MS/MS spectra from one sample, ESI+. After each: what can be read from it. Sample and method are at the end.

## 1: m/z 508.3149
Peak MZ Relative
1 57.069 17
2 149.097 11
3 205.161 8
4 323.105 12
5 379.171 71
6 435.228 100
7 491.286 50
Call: Likely formula C28H43O5P ([M+NH4]+, ion C28H47NO5P+).
Peak formulas, by exact mass: 57.069: C4H9+ | 149.097: C10H13O+ | 205.161: C14H21O+ | 323.105: C16H20O5P+ | 379.171: C20H28O5P+ | 435.228: C24H36O5P+ (loss of C4H11N) | 491.286: C28H44O5P+ (loss of NH3)

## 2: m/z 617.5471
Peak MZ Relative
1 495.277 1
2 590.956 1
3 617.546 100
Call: Best ion formula, uncertain: C38H74NaO4+. Another ion of the same compound would help confirm this.

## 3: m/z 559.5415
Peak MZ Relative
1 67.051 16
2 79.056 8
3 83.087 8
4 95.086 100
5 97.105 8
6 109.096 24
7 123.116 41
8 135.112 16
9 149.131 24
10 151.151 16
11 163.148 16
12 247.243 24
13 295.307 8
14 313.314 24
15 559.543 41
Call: Tentatively the lipid FA 38:3 (C38H70O2, [M+H]+).
Peak formulas, by exact mass: 83.087: C6H11+ | 95.086: C7H11+ | 123.116: C9H15+ | 149.131: C11H17+ | 163.148: C12H19+ | 247.243: C18H31+ | 559.543: precursor

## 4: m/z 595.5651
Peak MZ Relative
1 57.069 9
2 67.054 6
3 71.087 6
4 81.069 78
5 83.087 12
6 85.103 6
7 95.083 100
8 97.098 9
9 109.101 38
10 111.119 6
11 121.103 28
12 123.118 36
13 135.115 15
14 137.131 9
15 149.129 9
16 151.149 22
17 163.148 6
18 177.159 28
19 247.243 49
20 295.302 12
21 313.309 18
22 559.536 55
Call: Best ion formula, uncertain: C38H75O4+.
Peak formulas, by exact mass: 57.069: C4H9+ | 67.054: C5H7+ | 71.087: C5H11+ | 81.069: C6H9+ | 83.087: C6H11+ | 85.103: C6H13+ | 109.101: C8H13+ | 121.103: C9H13+ | 123.118: C9H15+ | 135.115: C10H15+ | 137.131: C10H17+ | 151.149: C11H19+ | 163.148: C12H19+ | 247.243: C18H31+ | 295.302: C20H39O+ | 313.309: C20H41O2+

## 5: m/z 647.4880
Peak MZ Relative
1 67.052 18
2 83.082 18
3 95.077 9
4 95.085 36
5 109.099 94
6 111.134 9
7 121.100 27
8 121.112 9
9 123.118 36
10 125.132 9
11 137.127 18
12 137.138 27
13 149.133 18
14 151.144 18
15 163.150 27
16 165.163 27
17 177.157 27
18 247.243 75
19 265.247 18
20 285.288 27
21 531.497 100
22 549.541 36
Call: Best ion formula, uncertain: C39H67O7+. Some main peaks are unassigned, so the spectrum may be mixed.

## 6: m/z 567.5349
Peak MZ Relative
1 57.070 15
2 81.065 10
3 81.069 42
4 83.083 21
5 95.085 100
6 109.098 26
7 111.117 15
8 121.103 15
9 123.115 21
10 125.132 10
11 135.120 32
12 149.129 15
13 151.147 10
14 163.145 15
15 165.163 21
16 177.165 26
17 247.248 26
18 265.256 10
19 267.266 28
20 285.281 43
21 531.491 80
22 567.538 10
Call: Best ion formula, uncertain: C36H71O4+.
Peak formulas, by exact mass: 57.070: C4H9+ | 81.069: C6H9+ | 95.085: C7H11+ | 111.117: C8H15+ | 123.115: C9H15+ | 125.132: C9H17+ | 151.147: C11H19+ | 165.163: C12H21+ | 177.165: C13H21+ | 267.266: C18H35O+ | 285.281: C18H37O2+ | 567.538: precursor

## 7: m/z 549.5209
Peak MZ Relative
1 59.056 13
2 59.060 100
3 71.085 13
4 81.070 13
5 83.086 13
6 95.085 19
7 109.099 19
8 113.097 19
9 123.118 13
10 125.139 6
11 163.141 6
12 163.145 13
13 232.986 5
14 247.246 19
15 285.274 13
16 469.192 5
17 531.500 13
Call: Best ion formula, uncertain: C36H69O3+. Another ion of the same compound would help confirm this. Some main peaks are unassigned, so the spectrum may be mixed.

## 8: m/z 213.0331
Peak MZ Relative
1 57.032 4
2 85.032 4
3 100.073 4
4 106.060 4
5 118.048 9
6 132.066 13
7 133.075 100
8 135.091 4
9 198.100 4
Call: Best ion formula, uncertain: C8H9N2O3S+.
Ranked candidates for C8H8N2O3S [M+H]+: 1-methylimidazo[1,2-a]pyridin-1-ium-6-sulfonic acid, C[n+]1ccn2cc(S(=O)(=O)[O-])ccc21 17% | other 83%
Peak formulas, by exact mass: 133.075: C8H9N2+ (loss of SO3)

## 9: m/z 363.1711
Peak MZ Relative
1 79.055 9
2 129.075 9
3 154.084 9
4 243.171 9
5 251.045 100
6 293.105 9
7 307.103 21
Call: [M+H]+ of C20H27O4P; best candidate, uncertain: 2-Ethylhexyl diphenyl phosphate, CCCCC(CC)COP(=O)(Oc1ccccc1)Oc1ccccc1.
Ranked candidates for C20H27O4P [M+H]+: 2-Ethylhexyl diphenyl phosphate, CCCCC(CC)COP(=O)(Oc1ccccc1)Oc1ccccc1 63% | bis(4-tert-butylphenyl) hydrogen phosphate, CC(C)(C)c1ccc(OP(=O)(O)Oc2ccc(C(C)(C)C)cc2)cc1 3% | other 34%
Peak formulas, by exact mass: 79.055: C6H7+ | 251.045: C12H12O4P+

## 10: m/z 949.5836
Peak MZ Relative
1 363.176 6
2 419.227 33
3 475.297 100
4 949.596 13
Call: Best ion formula, uncertain: C56H87O8P2+. Another ion of the same compound would help confirm this.

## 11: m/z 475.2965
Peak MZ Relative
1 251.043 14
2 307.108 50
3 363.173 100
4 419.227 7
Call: [M+H]+ of C28H43O4P; best candidate, uncertain: bis(2,4-ditert-butylphenyl) hydrogen phosphate, CC(C)(C)c1ccc(OP(=O)(O)Oc2ccc(C(C)(C)C)cc2C(C)(C)C)c(C(C)(C)C)c1. Class: Organic phosphoric acids and derivatives.
Ranked candidates for C28H43O4P [M+H]+: bis(2,4-ditert-butylphenyl) hydrogen phosphate, CC(C)(C)c1ccc(OP(=O)(O)Oc2ccc(C(C)(C)C)cc2C(C)(C)C)c(C(C)(C)C)c1 70% | other 30%
Peak formulas, by exact mass: 307.108: C16H20O4P+ | 363.173: C20H28O4P+

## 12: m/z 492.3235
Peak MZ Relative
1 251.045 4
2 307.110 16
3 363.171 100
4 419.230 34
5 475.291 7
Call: Likely formula C28H43O4P ([M+NH4]+, ion C28H47NO4P+).
Ranked candidates for C28H43O4P [M+NH4]+: bis(2,4-ditert-butylphenyl) hydrogen phosphate, CC(C)(C)c1ccc(OP(=O)(O)Oc2ccc(C(C)(C)C)cc2C(C)(C)C)c(C(C)(C)C)c1 46% | bis(2,6-ditert-butylphenyl) hydrogen phosphate, CC(C)(C)c1cccc(C(C)(C)C)c1OP(=O)(O)Oc1c(C(C)(C)C)cccc1C(C)(C)C 4% | other 50%
Peak formulas, by exact mass: 307.110: C16H20O4P+ | 363.171: C20H28O4P+ | 419.230: C24H36O4P+ (loss of C4H11N) | 475.291: C28H44O4P+ (loss of NH3)

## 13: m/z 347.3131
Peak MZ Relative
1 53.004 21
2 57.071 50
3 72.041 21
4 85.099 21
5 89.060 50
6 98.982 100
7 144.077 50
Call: Likely formula C20H42O4 ([M+H]+, ion C20H43O4+).

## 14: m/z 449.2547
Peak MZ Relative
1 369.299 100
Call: Best ion formula, uncertain: C20H42NaO7S+.
Ranked candidates for C20H42O7S [M+Na]+: 2-[2-(2-tetradecoxyethoxy)ethoxy]ethyl hydrogen sulfate, CCCCCCCCCCCCCCOCCOCCOCCOS(=O)(=O)O 45% | other 55%
Peak formulas, by exact mass: 369.299: C20H42NaO4+ (loss of SO3)

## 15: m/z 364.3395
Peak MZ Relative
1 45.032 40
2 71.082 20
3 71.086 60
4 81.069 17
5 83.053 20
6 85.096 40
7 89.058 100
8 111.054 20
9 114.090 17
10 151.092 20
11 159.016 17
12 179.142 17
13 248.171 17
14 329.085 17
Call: Best ion formula, uncertain: C20H46NO4+. Another ion of the same compound would help confirm this.
Peak formulas, by exact mass: 45.032: C2H5O+ | 71.086: C5H11+ | 81.069: C6H9+ | 179.142: C12H19O+

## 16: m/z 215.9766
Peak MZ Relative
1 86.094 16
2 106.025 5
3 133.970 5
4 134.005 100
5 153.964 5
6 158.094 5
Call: [M+H]+ of C7H5NO3S2; best candidate, uncertain: 2-Benzothiazolesulfonic acid, O=S(=O)(O)c1nc2ccccc2s1.
Peak formulas, by exact mass: 134.005: C7H4NS+ (loss of H2O3S)

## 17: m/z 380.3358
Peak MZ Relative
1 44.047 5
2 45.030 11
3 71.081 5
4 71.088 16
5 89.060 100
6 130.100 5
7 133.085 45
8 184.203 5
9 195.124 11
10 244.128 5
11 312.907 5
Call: Likely 3,6,9,12-Tetraoxatetracosan-1-ol, CCCCCCCCCCCCOCCOCCOCCOCCO or a close isomer (C20H42O5, [M+NH4]+).
Ranked candidates for C20H42O5 [M+NH4]+: 3,6,9,12-Tetraoxatetracosan-1-ol, CCCCCCCCCCCCOCCOCCOCCOCCO 75% | 2-[2-[2-[2-(5-methylundecoxy)ethoxy]ethoxy]ethoxy]ethanol, CCCCCCC(C)CCCCOCCOCCOCCOCCO 5% | other 20%
Peak formulas, by exact mass: 195.124: C8H19O5+

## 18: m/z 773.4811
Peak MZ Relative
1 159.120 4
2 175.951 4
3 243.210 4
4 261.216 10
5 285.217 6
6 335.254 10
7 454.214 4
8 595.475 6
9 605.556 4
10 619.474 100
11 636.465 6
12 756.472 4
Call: Best ion formula, uncertain: C44H70O9P+.
Peak formulas, by exact mass: 335.254: C21H35O3+

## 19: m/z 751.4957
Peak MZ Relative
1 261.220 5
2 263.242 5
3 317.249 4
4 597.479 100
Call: Best ion formula, uncertain: C42H72O9P+.
Peak formulas, by exact mass: 261.220: C18H29O+

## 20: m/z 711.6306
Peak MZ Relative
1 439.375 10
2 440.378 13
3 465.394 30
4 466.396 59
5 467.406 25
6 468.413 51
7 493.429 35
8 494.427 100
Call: Best ion formula, uncertain: C43H84NO6+.

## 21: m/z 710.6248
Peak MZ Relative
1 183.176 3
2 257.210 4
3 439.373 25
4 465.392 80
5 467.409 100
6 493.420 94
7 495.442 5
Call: Best ion formula, uncertain: C43H84NO6+.
Peak formulas, by exact mass: 439.373: C27H51O4+ | 465.392: C29H53O4+ | 467.409: C29H55O4+ | 493.420: C31H57O4+ | 495.442: C31H59O4+

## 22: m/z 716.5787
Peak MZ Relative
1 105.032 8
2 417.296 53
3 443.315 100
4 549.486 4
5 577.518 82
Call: Tentatively CCCCCCCCC=CCCCCCCCC(=O)OC(COC(=O)CCCCCCCCCCCCCCC)COC(=O)c1ccccc1 or a related isomer (C44H74O6, [M+NH4]+).
Ranked candidates for C44H74O6 [M+NH4]+: CCCCCCCCC=CCCCCCCCC(=O)OC(COC(=O)CCCCCCCCCCCCCCC)COC(=O)c1ccccc1 30% | CCCCCCCCC=CCCCCCCCC(=O)OCC(COC(=O)c1ccccc1)OC(=O)CCCCCCCCCCCCCCC 24% | other 46%
Peak formulas, by exact mass: 105.032: C7H5O+ | 417.296: C26H41O4+ | 443.315: C28H43O4+ | 577.518: C37H69O4+
